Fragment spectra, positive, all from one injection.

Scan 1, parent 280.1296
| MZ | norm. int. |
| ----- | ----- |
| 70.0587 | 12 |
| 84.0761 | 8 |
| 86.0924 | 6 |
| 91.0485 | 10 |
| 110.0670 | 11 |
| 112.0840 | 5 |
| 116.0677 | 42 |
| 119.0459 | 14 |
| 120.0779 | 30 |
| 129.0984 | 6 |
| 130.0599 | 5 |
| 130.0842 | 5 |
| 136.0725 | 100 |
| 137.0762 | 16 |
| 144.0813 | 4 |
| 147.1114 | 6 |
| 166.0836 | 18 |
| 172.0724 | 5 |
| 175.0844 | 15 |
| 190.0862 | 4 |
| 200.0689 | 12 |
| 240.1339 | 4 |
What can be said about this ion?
Tentatively asparaginyl-phenylalanine, NC(=O)CC(N)C(=O)NC(Cc1ccccc1)C(=O)O or a related isomer (C13H17N3O4, [M+H]+). Likely class: Carboxylic acids and derivatives. A better scan would help confirm this. (p = 0.68). Observed at 1.5 min.
Peak assignments: m/z 130.0599 C4H8N3O2+; m/z 144.0813 C10H10N+; m/z 190.0862 C11H12NO2+ loss of C2H6N2O2; m/z 200.0689 C12H10NO2+ loss of CH8N2O2
Chance of each structure for C13H17N3O4 [M+H]+: 0.37 asparaginyl-phenylalanine, NC(=O)CC(N)C(=O)NC(Cc1ccccc1)C(=O)O; 0.63 other

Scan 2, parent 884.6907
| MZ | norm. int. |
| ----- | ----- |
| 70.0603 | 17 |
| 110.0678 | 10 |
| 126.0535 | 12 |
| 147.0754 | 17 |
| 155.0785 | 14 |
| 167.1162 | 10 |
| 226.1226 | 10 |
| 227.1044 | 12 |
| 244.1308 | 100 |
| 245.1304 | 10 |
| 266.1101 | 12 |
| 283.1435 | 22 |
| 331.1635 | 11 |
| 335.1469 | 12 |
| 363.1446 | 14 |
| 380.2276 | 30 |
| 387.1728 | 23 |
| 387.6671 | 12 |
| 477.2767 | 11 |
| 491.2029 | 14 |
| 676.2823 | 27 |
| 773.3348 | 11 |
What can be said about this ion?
Fragments with one fitting formula: 147.0754 C5H11N2O3+. No formula scored well. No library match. Observed at 3.2 min.

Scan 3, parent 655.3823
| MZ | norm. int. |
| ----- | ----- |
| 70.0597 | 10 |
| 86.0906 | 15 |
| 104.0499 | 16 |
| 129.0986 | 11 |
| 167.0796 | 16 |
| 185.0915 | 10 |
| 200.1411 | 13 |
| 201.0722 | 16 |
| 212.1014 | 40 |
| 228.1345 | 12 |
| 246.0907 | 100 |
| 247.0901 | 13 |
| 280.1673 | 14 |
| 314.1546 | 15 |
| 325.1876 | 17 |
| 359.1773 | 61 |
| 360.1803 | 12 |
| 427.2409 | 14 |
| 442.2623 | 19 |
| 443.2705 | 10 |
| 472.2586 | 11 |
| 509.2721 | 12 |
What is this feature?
Fragments with one fitting formula: 104.0499 C7H6N+. No formula scored well. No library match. Observed at 5.5 min.

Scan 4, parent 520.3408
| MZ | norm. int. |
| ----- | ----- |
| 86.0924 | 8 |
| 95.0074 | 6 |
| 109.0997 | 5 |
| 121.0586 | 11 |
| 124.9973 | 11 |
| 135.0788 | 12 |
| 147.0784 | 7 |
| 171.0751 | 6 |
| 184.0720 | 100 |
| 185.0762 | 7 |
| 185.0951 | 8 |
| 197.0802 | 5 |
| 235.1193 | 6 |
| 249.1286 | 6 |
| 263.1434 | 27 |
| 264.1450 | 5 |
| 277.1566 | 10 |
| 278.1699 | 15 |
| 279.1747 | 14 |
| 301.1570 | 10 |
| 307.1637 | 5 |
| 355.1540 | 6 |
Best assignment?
Tentatively the lipid LPC 18:2 (C26H50NO7P, [M+H]+). (p = 0.59). Observed at 7.4 min.
Peak assignments: m/z 184.0720 C5H15NO4P+; m/z 185.0951 C13H13O+; m/z 197.0802 C10H13O4+; m/z 263.1434 C19H19O+; m/z 279.1747 C20H23O+; m/z 301.1570 C15H26O4P+

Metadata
Sample origin: Homo sapiens
Acquired on: maXis
Preparation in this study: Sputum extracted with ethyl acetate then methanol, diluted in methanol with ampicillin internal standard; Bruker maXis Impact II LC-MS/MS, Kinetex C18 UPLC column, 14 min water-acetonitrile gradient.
Material: sputum
Extract: ethyl acetate and methanol
Method: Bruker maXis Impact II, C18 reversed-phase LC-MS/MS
Clinical group: cystic fibrosis
Study: Longitudinal CF Sputum Samples
